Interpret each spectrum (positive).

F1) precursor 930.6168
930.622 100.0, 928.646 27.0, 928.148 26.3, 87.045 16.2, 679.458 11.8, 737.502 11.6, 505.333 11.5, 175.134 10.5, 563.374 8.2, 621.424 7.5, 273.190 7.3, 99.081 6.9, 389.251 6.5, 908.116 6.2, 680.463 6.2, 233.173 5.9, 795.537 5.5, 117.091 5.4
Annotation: By mass alone: 117.091 C6H13O2+, 99.081 C6H11O+. Elutes at 579 s.

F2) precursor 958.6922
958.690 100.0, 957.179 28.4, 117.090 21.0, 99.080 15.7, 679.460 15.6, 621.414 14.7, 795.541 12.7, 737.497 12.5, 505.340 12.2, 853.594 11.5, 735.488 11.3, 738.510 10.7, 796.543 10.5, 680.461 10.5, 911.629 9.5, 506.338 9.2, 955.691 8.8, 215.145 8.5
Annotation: By mass alone: 99.080 C6H11O+. Elutes at 583 s.

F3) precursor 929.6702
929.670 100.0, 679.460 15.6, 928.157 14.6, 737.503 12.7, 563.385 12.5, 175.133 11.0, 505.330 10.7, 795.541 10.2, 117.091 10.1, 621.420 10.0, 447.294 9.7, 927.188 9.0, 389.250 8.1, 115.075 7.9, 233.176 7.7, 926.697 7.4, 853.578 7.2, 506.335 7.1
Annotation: By mass alone: 117.091 C6H13O2+, 115.075 C6H11O2+. Elutes at 572 s.

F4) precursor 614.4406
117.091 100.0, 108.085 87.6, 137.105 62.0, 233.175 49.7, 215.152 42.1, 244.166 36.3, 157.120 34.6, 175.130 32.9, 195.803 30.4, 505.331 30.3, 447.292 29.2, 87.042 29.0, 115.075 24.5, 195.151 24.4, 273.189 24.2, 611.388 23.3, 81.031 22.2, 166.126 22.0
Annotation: By mass alone: 117.091 C6H13O2+, 115.075 C6H11O2+. Elutes at 574 s.

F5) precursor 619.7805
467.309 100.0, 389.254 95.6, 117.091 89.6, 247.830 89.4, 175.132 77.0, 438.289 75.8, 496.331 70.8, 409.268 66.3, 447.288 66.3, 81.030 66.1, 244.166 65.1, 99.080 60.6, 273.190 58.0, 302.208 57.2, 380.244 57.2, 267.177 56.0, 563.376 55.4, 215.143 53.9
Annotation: By mass alone: 117.091 C6H13O2+, 99.080 C6H11O+. Elutes at 574 s.

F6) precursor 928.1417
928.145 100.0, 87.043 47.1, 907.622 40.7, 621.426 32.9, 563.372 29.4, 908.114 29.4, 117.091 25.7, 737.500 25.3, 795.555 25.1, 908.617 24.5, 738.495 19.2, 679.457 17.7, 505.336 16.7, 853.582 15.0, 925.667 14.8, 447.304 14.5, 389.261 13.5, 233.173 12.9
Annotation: By mass alone: 117.091 C6H13O2+. Elutes at 580 s.

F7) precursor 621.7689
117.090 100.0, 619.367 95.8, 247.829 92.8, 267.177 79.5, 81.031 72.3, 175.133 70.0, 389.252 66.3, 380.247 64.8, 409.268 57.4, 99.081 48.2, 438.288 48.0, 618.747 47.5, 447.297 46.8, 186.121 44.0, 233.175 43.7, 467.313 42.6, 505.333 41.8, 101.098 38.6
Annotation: By mass alone: 99.081 C6H11O+. Elutes at 574 s.

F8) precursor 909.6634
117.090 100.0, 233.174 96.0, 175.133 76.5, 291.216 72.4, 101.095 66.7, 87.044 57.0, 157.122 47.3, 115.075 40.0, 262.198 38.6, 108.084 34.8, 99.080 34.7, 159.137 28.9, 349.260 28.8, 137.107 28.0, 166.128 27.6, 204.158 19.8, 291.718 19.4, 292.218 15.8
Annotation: By mass alone: 157.122 C9H17O2+, 137.107 C8H13N2+, 115.075 C6H11O2+, 99.080 C6H11O+, 87.044 C4H7O2+. Elutes at 574 s.

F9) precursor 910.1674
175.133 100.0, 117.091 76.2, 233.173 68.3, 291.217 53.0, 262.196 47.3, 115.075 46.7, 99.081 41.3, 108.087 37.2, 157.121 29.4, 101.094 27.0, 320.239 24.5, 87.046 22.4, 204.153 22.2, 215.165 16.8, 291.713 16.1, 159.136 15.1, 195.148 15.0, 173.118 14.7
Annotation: By mass alone: 117.091 C6H13O2+, 115.075 C6H11O2+, 99.081 C6H11O+. Elutes at 573 s.

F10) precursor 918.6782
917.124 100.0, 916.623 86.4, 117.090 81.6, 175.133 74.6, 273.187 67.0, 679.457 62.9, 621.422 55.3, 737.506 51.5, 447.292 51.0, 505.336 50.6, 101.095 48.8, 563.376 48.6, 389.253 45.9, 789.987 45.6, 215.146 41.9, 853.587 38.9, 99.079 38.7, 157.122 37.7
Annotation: By mass alone: 157.122 C9H17O2+. Elutes at 575 s.

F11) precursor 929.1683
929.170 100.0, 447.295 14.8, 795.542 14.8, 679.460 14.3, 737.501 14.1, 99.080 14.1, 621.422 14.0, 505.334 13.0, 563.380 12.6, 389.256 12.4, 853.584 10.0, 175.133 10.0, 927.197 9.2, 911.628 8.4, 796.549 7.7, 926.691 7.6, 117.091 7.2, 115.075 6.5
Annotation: By mass alone: 117.091 C6H13O2+, 115.075 C6H11O2+, 99.080 C6H11O+. Elutes at 573 s.

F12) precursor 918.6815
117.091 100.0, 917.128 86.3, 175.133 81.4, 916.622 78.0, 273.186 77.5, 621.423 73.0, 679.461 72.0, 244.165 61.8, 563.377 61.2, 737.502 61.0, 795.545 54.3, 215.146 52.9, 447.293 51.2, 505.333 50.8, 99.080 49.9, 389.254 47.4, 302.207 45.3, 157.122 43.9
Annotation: By mass alone: 117.091 C6H13O2+, 99.080 C6H11O+. Elutes at 576 s.

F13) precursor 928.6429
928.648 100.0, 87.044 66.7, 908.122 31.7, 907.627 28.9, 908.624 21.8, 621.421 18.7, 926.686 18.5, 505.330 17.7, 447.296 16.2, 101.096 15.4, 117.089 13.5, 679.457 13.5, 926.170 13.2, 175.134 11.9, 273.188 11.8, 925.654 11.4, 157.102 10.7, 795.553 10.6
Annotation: By mass alone: 101.096 C6H13O+, 87.044 C4H7O2+. Elutes at 581 s.

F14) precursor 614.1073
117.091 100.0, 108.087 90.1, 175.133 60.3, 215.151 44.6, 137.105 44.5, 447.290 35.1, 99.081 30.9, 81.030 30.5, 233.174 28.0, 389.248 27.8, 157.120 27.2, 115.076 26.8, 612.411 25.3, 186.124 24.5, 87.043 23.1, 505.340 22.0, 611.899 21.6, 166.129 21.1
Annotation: By mass alone: 117.091 C6H13O2+, 115.076 C6H11O2+, 99.081 C6H11O+, 87.043 C4H7O2+. Elutes at 573 s.

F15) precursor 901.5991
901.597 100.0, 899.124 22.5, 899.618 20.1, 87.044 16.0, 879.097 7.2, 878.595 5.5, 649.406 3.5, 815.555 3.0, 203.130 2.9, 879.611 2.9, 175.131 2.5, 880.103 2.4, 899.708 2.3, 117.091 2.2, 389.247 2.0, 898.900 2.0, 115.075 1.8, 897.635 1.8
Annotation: By mass alone: 117.091 C6H13O2+, 87.044 C4H7O2+. Elutes at 572 s.

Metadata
Organism: Homo sapiens
Acquired on: maXis
Material: feces
Study: Danone fermentation study
